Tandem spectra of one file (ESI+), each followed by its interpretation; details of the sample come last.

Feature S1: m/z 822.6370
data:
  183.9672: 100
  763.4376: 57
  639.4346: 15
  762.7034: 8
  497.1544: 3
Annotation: Tentative composition C48H89NO7P+. This scan alone may not settle the call. Much of the strong signal is not assigned to this ion. Retention 1296 s.

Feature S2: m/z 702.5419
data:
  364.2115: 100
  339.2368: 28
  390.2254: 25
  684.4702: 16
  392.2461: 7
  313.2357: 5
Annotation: Composition C39H77NO7P+; not identified further. This scan alone may not settle the call. Retention 1301 s.

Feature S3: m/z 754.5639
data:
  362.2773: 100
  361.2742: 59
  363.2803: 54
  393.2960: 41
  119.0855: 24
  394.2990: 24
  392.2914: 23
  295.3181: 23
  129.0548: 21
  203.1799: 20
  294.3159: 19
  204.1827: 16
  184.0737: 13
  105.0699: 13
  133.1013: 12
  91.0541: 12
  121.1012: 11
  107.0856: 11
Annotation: Fragments with one fitting formula: 133.1013 C10H13+, 129.0548 C6H9O3+, 121.1012 C9H13+, 119.0855 C9H11+, 107.0856 C8H11+, 105.0699 C8H9+, 91.0541 C7H7+. Retention 1307 s.

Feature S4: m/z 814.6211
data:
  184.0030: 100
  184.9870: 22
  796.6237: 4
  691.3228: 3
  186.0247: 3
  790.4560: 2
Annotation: Likely the lipid PC 38:3 (C46H86NO8P, [M+H]+). The selected precursor is its M+2 isotope peak. (p = 0.71). Retention 1308 s.

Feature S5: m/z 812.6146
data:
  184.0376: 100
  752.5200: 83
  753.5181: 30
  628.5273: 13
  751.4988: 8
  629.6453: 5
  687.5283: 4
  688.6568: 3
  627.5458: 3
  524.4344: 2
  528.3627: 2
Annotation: Composition C46H87NO8P+; not identified further. This scan alone may not settle the call. Retention 1312 s.

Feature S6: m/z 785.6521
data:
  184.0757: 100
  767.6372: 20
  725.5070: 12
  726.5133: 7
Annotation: Likely the lipid SM 40:2;O2 (C45H89N2O6P, [M+H]+). This scan alone may not settle the call. (p = 0.88). Retention 1316 s.
Peak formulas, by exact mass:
184.0757 C12H10NO+

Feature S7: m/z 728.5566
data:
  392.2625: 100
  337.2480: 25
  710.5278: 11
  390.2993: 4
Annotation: Tentative composition C41H79NO7P+. Class: Glycerophospholipids. This scan alone may not settle the call. (p = 0.79). Retention 1321 s.

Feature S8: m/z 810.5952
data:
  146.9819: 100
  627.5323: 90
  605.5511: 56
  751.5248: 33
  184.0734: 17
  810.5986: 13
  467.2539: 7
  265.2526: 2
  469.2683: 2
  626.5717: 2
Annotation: Composition C44H86NNaO8P+; not identified further. This scan alone may not settle the call. (p = 0.92). Retention 1322 s.
Peak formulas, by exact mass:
146.9819 C2H5NaO4P+
467.2539 C23H41NaO6P+
605.5511 C39H73O4+
627.5323 C39H72NaO4+
751.5248 C41H77NaO8P+ (C3H9N lost)
810.5986 C44H86NNaO8P+ (precursor)

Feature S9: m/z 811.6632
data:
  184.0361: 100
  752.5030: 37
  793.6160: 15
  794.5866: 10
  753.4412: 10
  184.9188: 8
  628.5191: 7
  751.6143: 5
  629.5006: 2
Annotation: Tentatively the lipid SM 40:0;O2 (C45H93N2O6P, [M+Na]+). This scan alone may not settle the call. (p = 0.52). Retention 1325 s.

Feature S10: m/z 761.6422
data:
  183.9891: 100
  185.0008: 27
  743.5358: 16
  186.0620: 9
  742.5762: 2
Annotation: Tentative composition C43H88N2O6P+. The selected precursor is its M+2 isotope peak. Retention 1329 s.

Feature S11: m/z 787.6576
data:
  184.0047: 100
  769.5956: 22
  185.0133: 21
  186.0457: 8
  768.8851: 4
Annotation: Tentative composition C45H90N2O6P+. The selected precursor is its M+2 isotope peak. Retention 1331 s.

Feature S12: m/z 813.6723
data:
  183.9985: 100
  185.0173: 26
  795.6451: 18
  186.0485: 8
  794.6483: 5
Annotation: Tentative composition C47H92N2O6P+. The selected precursor is its M+2 isotope peak. Retention 1333 s.

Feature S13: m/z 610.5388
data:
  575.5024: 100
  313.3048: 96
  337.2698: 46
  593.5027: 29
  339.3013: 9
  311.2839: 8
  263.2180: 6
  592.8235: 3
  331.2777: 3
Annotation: Tentative composition C37H72NO5+. Retention 1336 s.

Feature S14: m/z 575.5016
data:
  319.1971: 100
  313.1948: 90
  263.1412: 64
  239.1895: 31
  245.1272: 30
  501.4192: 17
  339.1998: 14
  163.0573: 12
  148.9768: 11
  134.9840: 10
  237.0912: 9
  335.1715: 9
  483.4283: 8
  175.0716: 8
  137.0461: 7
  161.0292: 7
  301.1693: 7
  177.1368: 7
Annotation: Composition C37H67O4+; not identified further. This scan alone may not settle the call. Much of the strong signal is not assigned to this ion. Retention 1337 s.

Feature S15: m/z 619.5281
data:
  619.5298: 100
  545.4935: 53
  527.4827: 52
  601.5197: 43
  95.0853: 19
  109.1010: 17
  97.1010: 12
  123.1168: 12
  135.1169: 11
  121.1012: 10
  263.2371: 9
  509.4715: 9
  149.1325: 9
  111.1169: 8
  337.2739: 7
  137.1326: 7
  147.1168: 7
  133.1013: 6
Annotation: Ion C39H71O5+, likely [M+H]+ of C39H70O5; structure open. (p = 0.85). Retention 1344 s.
Peak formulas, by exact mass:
95.0853 C7H11+
97.1010 C7H13+
109.1010 C8H13+
111.1169 C8H15+
121.1012 C9H13+
123.1168 C9H15+
133.1013 C10H13+
135.1169 C10H15+
137.1326 C10H17+
147.1168 C11H15+
149.1325 C11H17+
263.2371 C18H31O+
337.2739 C21H37O3+
509.4715 C36H61O+
527.4827 C36H63O2+ (C3H8O3 lost)
545.4935 C36H65O3+ (C3H6O2 lost)
601.5197 C39H69O4+ (H2O lost)
619.5298 C39H71O5+ (precursor)

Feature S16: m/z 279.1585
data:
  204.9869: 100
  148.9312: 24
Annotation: Composition C16H23O4+; not identified further. This scan alone may not settle the call. Much of the strong signal is not assigned to this ion. Retention 1346 s.

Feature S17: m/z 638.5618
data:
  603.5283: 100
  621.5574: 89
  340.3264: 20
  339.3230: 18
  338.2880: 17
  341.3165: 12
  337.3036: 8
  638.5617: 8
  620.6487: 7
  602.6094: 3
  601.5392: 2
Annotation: Tentative composition C39H74NO5+. The selected precursor is its M+2 isotope peak. Retention 1346 s.

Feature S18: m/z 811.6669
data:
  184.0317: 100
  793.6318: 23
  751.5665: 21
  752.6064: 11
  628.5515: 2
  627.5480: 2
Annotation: Tentatively the lipid SM 42:3;O2 (C47H91N2O6P, [M+H]+). (p = 0.53). Retention 1348 s.
Peak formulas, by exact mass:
752.6064 C45H85O6P+•
793.6318 C47H88NO6P+•

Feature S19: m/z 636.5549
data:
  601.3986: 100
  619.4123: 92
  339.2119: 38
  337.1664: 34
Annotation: Composition C39H74NO5+; not identified further. This scan alone may not settle the call. Much of the strong signal is not assigned to this ion. Retention 1349 s.

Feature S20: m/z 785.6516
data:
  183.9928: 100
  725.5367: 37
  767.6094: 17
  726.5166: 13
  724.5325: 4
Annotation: Tentative composition C45H90N2O6P+. (p = 0.73). Retention 1351 s.
Peak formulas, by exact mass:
183.9928 C7H5O4P+•

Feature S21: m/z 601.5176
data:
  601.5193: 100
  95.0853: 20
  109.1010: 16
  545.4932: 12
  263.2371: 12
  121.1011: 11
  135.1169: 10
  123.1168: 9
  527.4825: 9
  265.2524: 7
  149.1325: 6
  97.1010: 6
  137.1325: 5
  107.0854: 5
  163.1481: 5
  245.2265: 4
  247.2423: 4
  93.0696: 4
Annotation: Tentative composition C39H69O4+. (p = 0.85). Retention 1351 s.
Peak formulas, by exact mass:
93.0696 C7H9+
95.0853 C7H11+
97.1010 C7H13+
107.0854 C8H11+
109.1010 C8H13+
121.1011 C9H13+
123.1168 C9H15+
135.1169 C10H15+
137.1325 C10H17+
149.1325 C11H17+
163.1481 C12H19+
245.2265 C18H29+
247.2423 C18H31+
263.2371 C18H31O+
265.2524 C18H33O+
527.4825 C36H63O2+ (C3H6O2 lost)
545.4932 C36H65O3+ (C3H4O lost)
601.5193 C39H69O4+ (precursor)

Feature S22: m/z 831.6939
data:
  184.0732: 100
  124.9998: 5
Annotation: Ion C47H96N2O7P+, likely [M+H]+ of C47H95N2O7P; structure open. (p = 0.84). Retention 1351 s.
Peak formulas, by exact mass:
124.9998 C2H6O4P+
184.0732 C5H15NO4P+

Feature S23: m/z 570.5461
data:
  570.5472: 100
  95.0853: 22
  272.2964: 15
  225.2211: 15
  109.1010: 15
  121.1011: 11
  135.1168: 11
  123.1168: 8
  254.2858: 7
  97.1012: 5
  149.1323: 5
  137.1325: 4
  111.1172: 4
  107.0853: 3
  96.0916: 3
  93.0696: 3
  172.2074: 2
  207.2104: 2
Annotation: Tentative composition C35H72NO4+. This scan alone may not settle the call. (p = 0.64). Retention 1355 s.
Peak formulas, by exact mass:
93.0696 C7H9+
95.0853 C7H11+
97.1012 C7H13+
107.0853 C8H11+
109.1010 C8H13+
111.1172 C8H15+
121.1011 C9H13+
123.1168 C9H15+
135.1168 C10H15+
137.1325 C10H17+
149.1323 C11H17+
207.2104 C15H27+
225.2211 C15H29O+
570.5472 C35H72NO4+ (precursor)

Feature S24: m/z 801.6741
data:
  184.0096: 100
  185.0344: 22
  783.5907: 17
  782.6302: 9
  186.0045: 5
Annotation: Tentative composition C46H92N2O6P+. The selected precursor is its M+2 isotope peak. Retention 1356 s.

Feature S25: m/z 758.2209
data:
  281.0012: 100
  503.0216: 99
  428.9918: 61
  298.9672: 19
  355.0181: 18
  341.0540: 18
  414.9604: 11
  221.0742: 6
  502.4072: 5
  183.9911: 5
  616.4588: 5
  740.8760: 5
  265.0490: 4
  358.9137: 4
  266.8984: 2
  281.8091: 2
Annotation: Reads as siloxane background ion. This scan alone may not settle the call. (p = 0.93). Retention 1356 s.

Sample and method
Mass spectrometer: LTQ Velos ETD
Sample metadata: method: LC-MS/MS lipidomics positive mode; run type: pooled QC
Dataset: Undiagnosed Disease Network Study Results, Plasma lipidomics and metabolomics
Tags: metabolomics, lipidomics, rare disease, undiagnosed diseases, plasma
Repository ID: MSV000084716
